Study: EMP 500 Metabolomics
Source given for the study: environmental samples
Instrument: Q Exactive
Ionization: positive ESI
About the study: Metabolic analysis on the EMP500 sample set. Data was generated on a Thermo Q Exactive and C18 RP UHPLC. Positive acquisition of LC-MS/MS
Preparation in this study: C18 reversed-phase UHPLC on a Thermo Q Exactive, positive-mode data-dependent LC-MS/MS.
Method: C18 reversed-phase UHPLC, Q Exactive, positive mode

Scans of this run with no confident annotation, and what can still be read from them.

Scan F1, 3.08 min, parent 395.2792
71.0494  39 C4H7O+,
81.0700  22 C6H9+,
83.0493  21 C5H7O+,
85.0649  20 C5H9O+,
93.0699  32 C7H9+,
95.0855  29 C7H11+,
99.0440  55 C5H7O2+,
99.0803  19 C6H11O+,
107.0854  41 C8H11+,
109.0648  38 C7H9O+,
109.1012  37 C8H13+,
119.0856  27 C9H11+,
121.1012  29 C9H13+,
123.0804  37 C8H11O+,
125.0961  53 C8H13O+,
127.0754  36 C7H11O2+,
127.1117  100 C8H15O+,
133.1012  33 C10H13+,
135.0805  19 C9H11O+,
137.0960  19 C9H13O+,
139.1118  20 C9H15O+,
145.1011  24 C11H13+,
147.1169  27 C11H15+,
149.0964  21 C10H13O+,
151.1118  21 C10H15O+,
153.0910  44 C9H13O2+,
155.1067  67 C9H15O2+,
159.1168  18 C12H15+,
163.1119  20 C11H15O+,
171.1168  35 C13H15+,
173.1324  19 C13H17+,
189.1275  29 C13H17O+,
209.1171  25 C12H17O3+ (C11H22O2 lost),
209.1533  18 C13H21O2+ (C10H18O3 lost),
211.1325  26 C12H19O3+ (C11H20O2 lost),
359.2583  22 C23H35O3+ (2 H2O lost)
Assignment: Likely formula C23H38O5 ([M+H]+, ion C23H39O5+).

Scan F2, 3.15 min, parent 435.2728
55.0547  16 C4H7+,
59.0496  9 C3H7O+,
67.0545  13 C5H7+,
69.0338  8 C4H5O+,
81.0700  12 C6H9+,
83.0491  9 C5H7O+,
83.0857  21 C6H11+,
84.0890  9,
93.0700  14 C7H9+,
95.0855  9 C7H11+,
97.1012  70 C7H13+,
98.1045  29,
99.0440  14 C5H7O2+,
107.0855  22 C8H11+,
108.0891  10,
109.0649  10 C7H9O+,
109.1013  10 C8H13+,
125.0961  100 C8H13O+,
126.0995  46,
135.0805  12 C9H11O+,
153.0911  12 C9H13O2+,
171.1017  19 C9H15O3+,
172.1049  11,
189.1121  69 C9H17O4+,
190.1156  54,
227.1280  58 C12H19O4+,
228.1313  71,
229.1330  15,
245.1382  58 C12H21O5+ (C13H18O lost),
246.1417  72,
247.1442  17,
293.1357  8,
398.2255  16,
416.2361  28,
417.2335  13,
435.2728  67 precursor
Assignment: The ion is C25H39O6+. A better scan would help confirm this.

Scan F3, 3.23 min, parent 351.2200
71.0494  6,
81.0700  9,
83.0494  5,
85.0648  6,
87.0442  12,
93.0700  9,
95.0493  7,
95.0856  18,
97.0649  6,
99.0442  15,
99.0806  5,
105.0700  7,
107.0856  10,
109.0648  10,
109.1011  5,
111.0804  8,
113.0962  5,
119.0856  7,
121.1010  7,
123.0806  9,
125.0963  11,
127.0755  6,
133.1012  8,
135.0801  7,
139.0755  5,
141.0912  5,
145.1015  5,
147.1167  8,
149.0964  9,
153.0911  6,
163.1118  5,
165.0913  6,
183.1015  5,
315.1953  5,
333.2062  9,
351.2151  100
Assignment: Tentative formulas, best first: C17H35O5S+, score 0.87. If right, neutral C17H34O5S, [M+H]+. Under C17H35O5S+: main product ions: 183.1015 C10H15O3+, 165.0913 C10H13O2+, 163.1118 C11H15O+, 153.0911 C9H13O2+, 149.0964 C10H13O+, 147.1167 C11H15+, 145.1015 C11H13+, 141.0912 C8H13O2+, 139.0755 C8H11O2+, 135.0801 C9H11O+, 133.1012 C10H13+, 127.0755 C7H11O2+, 125.0963 C8H13O+, 123.0806 C8H11O+, 121.1010 C9H13+, 119.0856 C9H11+, 113.0962 C7H13O+, 111.0804 C7H11O+, 109.1011 C8H13+, 109.0648 C7H9O+, 107.0856 C8H11+, 105.0700 C8H9+, 99.0806 C6H11O+, 99.0442 C5H7O2+, 97.0649 C6H9O+, 95.0856 C7H11+, 95.0493 C6H7O+, 93.0700 C7H9+, 87.0442 C4H7O2+, 85.0648 C5H9O+, 83.0494 C5H7O+, 81.0700 C6H9+, 71.0494 C4H7O+. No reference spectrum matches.

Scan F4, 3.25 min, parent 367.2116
71.0494  13 C4H7O+,
81.0699  13 C6H9+,
93.0699  21 C7H9+,
95.0491  14 C6H7O+,
95.0854  18 C7H11+,
97.0646  9 C6H9O+,
99.0441  48 C5H7O2+,
99.0805  11 C6H11O+,
107.0854  17 C8H11+,
109.0647  17 C7H9O+,
109.1012  9 C8H13+,
111.0805  11 C7H11O+,
119.0856  12 C9H11+,
121.1009  12 C9H13+,
123.0806  16 C8H11O+,
125.0598  9 C7H9O2+,
125.0959  18 C8H13O+,
127.1118  10 C8H15O+,
133.1012  12 C10H13+,
135.0804  15 C9H11O+,
137.0959  12 C9H13O+,
139.1120  10 C9H15O+,
145.1011  9 C11H13+,
149.0965  14 C10H13O+,
151.1121  12 C10H15O+,
161.0964  9 C11H13O+,
165.0913  12 C10H13O2+,
165.1276  9 C11H17O+,
167.1072  10 C10H15O2+,
183.1017  9 C10H15O3+ (C10H16O3 lost),
193.1228  9 C12H17O2+ (C8H14O4 lost),
205.1225  18 C13H17O2+ (C7H14O4 lost),
223.1320  14 C13H19O3+ (C7H12O3 lost),
331.1908  14 C20H27O4+ (2 H2O lost),
349.2008  15 C20H29O5+ (H2O lost),
367.2099  100 precursor
Assignment: The ion is C20H31O6+. A better scan would help confirm this.

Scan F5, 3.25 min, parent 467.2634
71.0494  41 C4H7O+,
81.0701  12 C6H9+,
83.0492  8 C5H7O+,
93.0699  18 C7H9+,
95.0492  10 C6H7O+,
95.0855  11 C7H11+,
97.0648  8 C6H9O+,
99.0441  100 C5H7O2+,
101.0711  8,
107.0854  16 C8H11+,
109.0650  14 C7H9O+,
109.1011  8 C8H13+,
111.0805  10 C7H11O+,
119.0855  9 C9H11+,
121.1013  7 C9H13+,
123.0419  32,
123.0806  13 C8H11O+,
125.0962  18 C8H13O+,
127.0754  12 C7H11O2+,
133.1010  10 C10H13+,
135.0806  11 C9H11O+,
137.0962  10 C9H13O+,
143.1071  10 C8H15O2+,
149.0960  14 C10H13O+,
151.1120  8 C10H15O+,
163.1118  8 C11H15O+,
165.0899  14,
165.1277  8 C11H17O+,
209.1167  7 C12H17O3+,
211.0941  9,
223.0944  12,
225.1104  10,
251.1267  12 C14H19O4+,
267.1200  7,
279.1203  16,
307.1873  7
Assignment: Ion formula probably C25H39O8+. A better scan would help confirm this.

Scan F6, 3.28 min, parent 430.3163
59.0496  28 C3H7O+,
71.0495  32 C4H7O+,
81.0700  24 C6H9+,
85.0649  33 C5H9O+,
93.0700  34 C7H9+,
95.0491  25 C6H7O+,
95.0856  30 C7H11+,
99.0441  55 C5H7O2+,
99.0804  23 C6H11O+,
107.0855  49 C8H11+,
109.0649  31 C7H9O+,
109.1012  28 C8H13+,
119.0857  25 C9H11+,
121.1014  31 C9H13+,
123.0806  38 C8H11O+,
125.0962  100 C8H13O+,
127.0752  25 C7H11O2+,
127.1119  56 C8H15O+,
133.1013  35 C10H13+,
135.0806  22 C9H11O+,
147.1167  24 C11H15+,
149.0965  27 C10H13O+,
151.1118  32 C10H15O+,
153.0909  23 C9H13O2+,
155.1069  52 C9H15O2+,
163.1117  24 C11H15O+,
165.1276  37 C11H17O+,
183.1019  24 C10H15O3+,
183.1383  24 C11H19O2+,
189.1277  25 C13H17O+,
209.1534  31 C13H21O2+,
221.1538  28 C14H21O2+,
295.2262  40 C18H31O3+ (C5H13NO3 lost),
359.2587  35 C23H35O3+ (H9NO3 lost),
377.2697  91 C23H37O4+ (2 H2O + NH3 lost),
395.2817  66
Assignment: Likely formula C23H40O6 ([M+NH4]+, ion C23H44NO6+).

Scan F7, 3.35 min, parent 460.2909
55.0547  11 C4H7+,
59.0496  17 C3H7O+,
71.0494  18 C4H7O+,
73.0286  21 C3H5O2+,
79.0545  8 C6H7+,
81.0700  12 C6H9+,
83.0493  15 C5H7O+,
83.0857  10 C6H11+,
85.0648  9 C5H9O+,
89.0598  68 C4H9O2+,
93.0699  11 C7H9+,
95.0494  9 C6H7O+,
95.0856  15 C7H11+,
97.1013  21 C7H13+,
99.0441  22 C5H7O2+,
107.0855  23 C8H11+,
109.0649  11 C7H9O+,
109.1012  8 C8H13+,
111.0806  7 C7H11O+,
119.0854  8 C9H11+,
121.1014  11 C9H13+,
123.0807  11 C8H11O+,
125.0961  34 C8H13O+,
133.0860  39 C6H13O3+,
133.1008  8 C10H13+,
135.1169  21 C10H15+,
143.1069  12 C8H15O2+,
145.1012  10 C11H13+,
149.0963  9 C10H13O+,
163.1118  40 C11H15O+,
177.1121  9 C8H17O4+,
181.1223  9 C11H17O2+,
217.1436  100 C11H21O4+,
227.1279  71 C12H19O4+,
283.1534  36 C15H23O5+ (C8H19NO3 lost),
425.2535  37 C23H37O7+ (H2O + NH3 lost)
Assignment: Likely formula C23H38O8 ([M+NH4]+, ion C23H42NO8+).

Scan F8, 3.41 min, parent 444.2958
55.0548  20 C4H7+,
59.0496  41 C3H7O+,
71.0495  24 C4H7O+,
73.0287  65 C3H5O2+,
79.0544  21 C6H7+,
81.0701  39 C6H9+,
85.0648  22 C5H9O+,
89.0598  64 C4H9O2+,
93.0699  29 C7H9+,
95.0492  24 C6H7O+,
95.0856  32 C7H11+,
97.0648  24 C6H9O+,
97.1013  23 C7H13+,
99.0441  58 C5H7O2+,
107.0856  39 C8H11+,
109.0649  44 C7H9O+,
109.1012  25 C8H13+,
119.0857  30 C9H11+,
121.1013  27 C9H13+,
123.0806  26 C8H11O+,
125.0962  46 C8H13O+,
127.1117  22 C8H15O+,
133.0862  27 C6H13O3+,
133.1013  26 C10H13+,
135.1169  43 C10H15+,
139.0754  20 C8H11O2+,
145.1012  38 C11H13+,
151.0755  100 C9H11O2+,
163.0755  62 C10H11O2+,
163.1118  83 C11H15O+,
193.1225  22 C12H17O2+,
211.1327  33 C12H19O3+,
217.1433  49 C11H21O4+,
227.1279  98 C12H19O4+,
283.1526  21 C15H23O5+ (C8H19NO2 lost),
425.2534  25
Assignment: Likely formula C23H38O7 ([M+NH4]+, ion C23H42NO7+).

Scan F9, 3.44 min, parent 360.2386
55.0547  60 C4H7+,
59.0496  57 C3H7O+,
69.0703  31 C5H9+,
71.0495  46 C4H7O+,
81.0700  73 C6H9+,
83.0493  61 C5H7O+,
85.0648  35 C5H9O+,
93.0699  67 C7H9+,
95.0493  40 C6H7O+,
95.0856  100 C7H11+,
97.0647  43 C6H9O+,
99.0442  55 C5H7O2+,
99.0804  55 C6H11O+,
101.0598  35 C5H9O2+,
107.0855  66 C8H11+,
109.0648  69 C7H9O+,
109.1012  72 C8H13+,
111.0806  39 C7H11O+,
119.0857  49 C9H11+,
121.1013  46 C9H13+,
123.0805  62 C8H11O+,
125.0962  93 C8H13O+,
127.0755  39 C7H11O2+,
133.1012  41 C10H13+,
135.0806  43 C9H11O+,
137.0960  57 C9H13O+,
145.1013  32 C11H13+,
147.1169  35 C11H15+,
149.0963  59 C10H13O+,
153.0911  37 C9H13O2+,
155.1067  57 C9H15O2+,
163.0751  35 C10H11O2+ (C8H23NO4 lost),
163.1122  30 C11H15O+ (C7H19NO5 lost),
165.0914  33 C10H13O2+ (C8H21NO4 lost),
167.1067  34 C10H15O2+ (C8H19NO4 lost),
183.1018  58 C10H15O3+ (C8H19NO3 lost)
Assignment: Likely formula C18H30O6 ([M+NH4]+, ion C18H34NO6+).

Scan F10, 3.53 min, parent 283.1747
67.0546  5 C5H7+,
69.0702  3,
71.0494  5 C4H7O+,
71.0857  4,
73.0287  13 C3H5O2+,
79.0545  4,
81.0701  9 C6H9+,
83.0493  7 C5H7O+,
85.0650  6 C5H9O+ (C7H18O6 lost),
87.0441  8 C4H7O2+ (C8H20O5 lost),
89.0598  100 C4H9O2+ (piece *CCOCCO),
93.0699  6 C7H9+ (C5H18O7 lost),
95.0856  17 C7H11+ (C5H16O7 lost),
97.0648  4,
99.0441  9 C5H7O2+ (C7H20O5 lost),
99.0804  5 C6H11O+ (C6H16O6 lost),
107.0856  36 C8H11+ (C4H16O7 lost),
109.0648  4 C7H9O+ (C5H18O6 lost),
109.1013  8 C8H13+ (C4H14O7 lost),
111.0803  3,
113.0961  4 C7H13O+ (C5H14O6 lost),
121.1010  4 C9H13+ (C3H14O7 lost),
123.0803  4 C8H11O+ (C4H16O6 lost),
125.0962  43 C8H13O+ (C4H14O6 lost),
127.1118  4 C8H15O+ (C4H12O6 lost),
133.0860  47 C6H13O3+ (piece *CCOCCOCCO),
139.1120  6 C9H15O+ (C3H12O6 lost),
143.1068  8 C8H15O2+ (C4H12O5 lost),
145.1012  4,
149.0963  3,
151.1120  6 C10H15O+ (C2H12O6 lost),
167.1070  3,
177.1125  8 C8H17O4+ (piece *CCOCCOCCOCCO),
239.1492  14 C10H23O6+ (C2H4O lost),
265.2144  4,
283.1761  4 precursor
Assignment: Likely Hexaethylene glycol, OCCOCCOCCOCCOCCOCCO (C12H26O7, [M+H]+).
Structure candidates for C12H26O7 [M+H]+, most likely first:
- Hexaethylene glycol, OCCOCCOCCOCCOCCOCCO 78%
- other 22%

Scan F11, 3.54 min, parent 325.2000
71.0495  27 C4H7O+,
71.0858  76 C5H11+,
81.0702  35 C6H9+,
87.0441  26 C4H7O2+,
93.0699  42 C7H9+,
95.0492  24 C6H7O+,
95.0856  57 C7H11+,
97.0647  22 C6H9O+,
99.0441  45 C5H7O2+,
99.0804  87 C6H11O+,
105.0699  31 C8H9+,
107.0855  52 C8H11+,
109.0647  26 C7H9O+,
109.1013  27 C8H13+,
111.0805  22 C7H11O+,
119.0855  26 C9H11+,
121.1012  22 C9H13+,
123.0804  76 C8H11O+,
125.0964  40 C8H13O+,
133.1014  22 C10H13+ (C8H16O5 lost),
135.0806  28 C9H11O+ (C9H18O4 lost),
137.0963  35 C9H13O+ (C9H16O4 lost),
149.0961  25 C10H13O+ (C8H16O4 lost),
151.0754  50 C9H11O2+ (C9H18O3 lost),
155.1064  28 C9H15O2+ (C9H14O3 lost),
163.1117  35 C11H15O+ (C7H14O4 lost),
165.0911  51 C10H13O2+ (C8H16O3 lost),
179.1065  25 C11H15O2+ (C7H14O3 lost),
181.1223  23 C11H17O2+ (C7H12O3 lost),
191.1068  92 C12H15O2+ (C6H14O3 lost),
209.1174  63 C12H17O3+ (C6H12O2 lost),
261.1847  23 C17H25O2+ (CH2O2 + H2O lost),
271.1693  22 C18H23O2+ (3 H2O lost),
289.1794  100 C18H25O3+ (2 H2O lost),
307.1896  74 C18H27O4+ (H2O lost),
325.1981  24 precursor
Assignment: Tentatively the lipid FA 18:4;O3 (C18H28O5, [M+H]+).

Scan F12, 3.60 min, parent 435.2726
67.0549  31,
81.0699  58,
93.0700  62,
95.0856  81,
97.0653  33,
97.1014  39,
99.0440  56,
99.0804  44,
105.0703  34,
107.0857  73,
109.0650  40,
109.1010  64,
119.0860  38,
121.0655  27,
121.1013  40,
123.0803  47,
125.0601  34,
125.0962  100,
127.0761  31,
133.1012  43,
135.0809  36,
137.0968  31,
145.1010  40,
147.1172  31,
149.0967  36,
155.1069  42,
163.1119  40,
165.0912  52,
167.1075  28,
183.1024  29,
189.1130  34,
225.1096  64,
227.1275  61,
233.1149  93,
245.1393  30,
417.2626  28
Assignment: Precursor loses H2O to 417.2626. Low-mass fragments fit 167.1075 C10H15O2+, 163.1119 C11H15O+, 155.1069 C9H15O2+, 149.0967 C10H13O+, 147.1172 C11H15+, 145.1010 C11H13+, 137.0968 C9H13O+, 135.0809 C9H11O+, 133.1012 C10H13+, 127.0761 C7H11O2+, 125.0962 C8H13O+, 125.0601 C7H9O2+, 123.0803 C8H11O+, 121.1013 C9H13+, 121.0655 C8H9O+, 119.0860 C9H11+, 109.1010 C8H13+, 109.0650 C7H9O+, 107.0857 C8H11+, 105.0703 C8H9+, 99.0804 C6H11O+, 99.0440 C5H7O2+, 97.1014 C7H13+, 97.0653 C6H9O+, 95.0856 C7H11+, 93.0700 C7H9+, 81.0699 C6H9+, 67.0549 C5H7+. Tentative formulas, best first: C23H40NaO6+, score 0.20. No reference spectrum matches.

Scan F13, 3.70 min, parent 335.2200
55.0548  7 C4H7+,
69.0703  4 C5H9+,
71.0858  6 C5H11+,
79.0544  4 C6H7+,
81.0699  9 C6H9+,
83.0856  11 C6H11+,
85.0650  4 C5H9O+,
93.0698  7 C7H9+,
95.0854  8 C7H11+,
97.1012  17 C7H13+,
99.0440  5 C5H7O2+,
99.0805  13 C6H11O+,
107.0857  11 C8H11+,
109.0648  8 C7H9O+,
109.1013  5 C8H13+,
111.0805  5 C7H11O+,
119.0856  4 C9H11+,
121.1013  4 C9H13+,
123.0805  6 C8H11O+,
125.0962  28 C8H13O+,
126.0997  5,
127.1117  4 C8H15O+,
133.1012  4 C10H13+,
135.0806  5 C9H11O+,
137.0597  4 C8H9O2+ (C12H22O2 lost),
143.1070  4 C8H15O2+ (C12H16O2 lost),
153.0907  4 C9H13O2+ (C11H18O2 lost),
155.1069  4 C9H15O2+ (C11H16O2 lost),
171.1020  14 C9H15O3+ (C11H16O lost),
189.1122  56 C9H17O4+ (C11H14 lost),
190.1153  10,
231.0544  5,
245.0702  6,
263.0795  5,
317.2095  6 C20H29O3+ (H2O lost),
335.2198  100 precursor
Assignment: Ion formula probably C20H31O4+. A better scan would help confirm this.
Structure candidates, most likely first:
- C=C1CCC2(O)C(=C)COC2C=C(C)CCC(O)C2(C)CCC1O2 as [M+H]+ 7%
- prostaglandin J2, CCCCCC(O)C=CC1=C(C=CCCCCC(=O)O)CCC1=O as [M+H]+ 4%
- Prostaglandin E2, CCCCCC(O)C=CC1C(O)CC(=O)C1CC=CCCCC(=O)O as [M+H-H2O]+ 3%
- other 86%

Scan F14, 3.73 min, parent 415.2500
55.0550  3,
59.0498  3,
71.0498  3,
73.0287  11 C3H5O2+,
81.0702  7 C6H9+,
83.0497  3,
85.0653  4,
87.0442  7 C4H7O2+,
89.0598  100,
93.0700  8 C7H9+,
95.0495  4,
95.0855  8 C7H11+,
97.1012  6 C7H13+,
99.0439  7 C5H7O2+,
99.0808  4 C6H11O+,
101.0601  3,
107.0856  6 C8H11+,
109.0652  3,
109.1011  6 C8H13+,
111.0805  4,
119.0858  5 C9H11+,
121.1019  3,
123.0808  4,
125.0960  12 C8H13O+,
133.0860  56,
135.0809  3,
147.1175  4,
151.1121  3,
153.0918  4,
155.1072  3,
165.1285  3,
177.1124  12,
189.1119  5 C9H17O4+,
209.1176  7 C12H17O3+,
371.2294  3,
415.2471  7 precursor
Assignment: Ion formula probably C25H35O5+. A better scan would help confirm this.

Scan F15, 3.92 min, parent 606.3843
55.0547  19 C4H7+,
59.0496  24 C3H7O+,
67.0545  21 C5H7+,
69.0702  18 C5H9+,
79.0545  16 C6H7+,
81.0701  31 C6H9+,
83.0494  15 C5H7O+,
83.0857  24 C6H11+,
93.0699  22 C7H9+,
95.0856  24 C7H11+,
97.1013  73 C7H13+,
99.0441  13 C5H7O2+,
107.0856  35 C8H11+,
109.1010  18 C8H13+,
121.1012  31 C9H13+,
123.0806  13 C8H11O+,
125.0961  97 C8H13O+,
135.0805  13 C9H11O+,
139.1118  38 C9H15O+,
143.1067  17 C8H15O2+,
149.0961  15 C10H13O+,
153.0915  17 C9H13O2+,
171.1013  15 C9H15O3+,
189.1122  79 C9H17O4+,
203.1276  45 C10H19O4+,
227.1278  100 C12H19O4+,
241.1434  48 C13H21O4+,
245.1379  36 C12H21O5+,
259.1519  15,
369.2260  18 C20H33O6+,
383.2435  26 C21H35O6+,
387.2386  25 C20H35O7+,
401.2543  35 C21H37O7+,
429.2492  25 C22H37O8+ (C8H19NO3 lost),
553.3362  20 C30H49O9+ (2 H2O + NH3 lost),
571.3453  17 C30H51O10+ (H2O + NH3 lost)
Assignment: Ion formula probably C30H56NO11+.

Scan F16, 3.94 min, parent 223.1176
67.0548  2,
71.0859  3,
73.0287  100 C3H5O2+ (C6H14O4 lost),
81.0699  4,
89.0597  59 C4H9O2+ (C5H10O4 lost),
93.0702  2,
95.0492  3,
95.0853  4 C7H11+ (C2H8O6 lost),
99.0441  3,
99.0806  3,
107.0702  4 C4H11O3+ (C5H8O3 lost),
107.0856  3,
109.0650  3,
113.9636  9,
121.1014  2,
123.0803  2,
131.9744  2,
133.0861  19 C6H13O3+ (C3H6O3 lost),
141.9587  6,
151.0964  3,
155.9748  8,
156.9825  3,
159.9689  7,
163.1120  2,
174.9925  2,
177.1124  3,
177.9567  6,
195.1226  10 C8H19O5+ (CO lost),
200.9728  6,
205.1224  3
Assignment: [M+H]+ of C9H18O6; best candidate, uncertain: 2-[2-[2-(2-hydroxyethoxy)ethoxy]ethoxy]ethyl formate, O=COCCOCCOCCOCCO. Likely class: Carboxylic acids and derivatives.
Structure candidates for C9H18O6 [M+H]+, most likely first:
- 2-[2-[2-(2-hydroxyethoxy)ethoxy]ethoxy]ethyl formate, O=COCCOCCOCCOCCO 54%
- other 46%
